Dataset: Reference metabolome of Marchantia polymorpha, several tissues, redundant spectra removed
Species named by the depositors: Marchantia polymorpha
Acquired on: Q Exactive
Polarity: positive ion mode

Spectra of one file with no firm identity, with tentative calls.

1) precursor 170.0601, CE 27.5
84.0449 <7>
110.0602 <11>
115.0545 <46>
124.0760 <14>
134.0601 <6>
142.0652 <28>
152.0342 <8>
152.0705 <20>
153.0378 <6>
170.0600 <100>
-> The ion is C11H8NO+.

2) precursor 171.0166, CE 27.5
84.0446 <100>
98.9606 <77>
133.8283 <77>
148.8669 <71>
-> Reads as inorganic or metal-containing ion.

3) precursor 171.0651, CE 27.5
67.0186 <41> <C4H3O+>
67.0550 <11> <C5H7+>
71.0134 <9> <C3H3O2+>
84.0451 <10>
107.0494 <29> <C7H7O+>
109.0287 <53> <C6H5O2+>
111.0443 <29> <C6H7O2+>
135.0441 <29> <C8H7O2+>
153.0546 <63> <C8H9O3+>
171.0652 <100> <C8H11O4+ (precursor)>
-> Likely formula C8H10O4 ([M+H]+, ion C8H11O4+).
Structure candidates for C8H10O4 [M+H]+, most likely first: CC(=O)C1=C(O)CC(O)CC1=O 0.25; CC1OC2C=CC(=O)OC2C1O 0.06; 5-[(2R,3R)-2,3-dihydroxybutylidene]furan-2-one, CC(O)C(O)C=C1C=CC(=O)O1 0.03; other 0.66
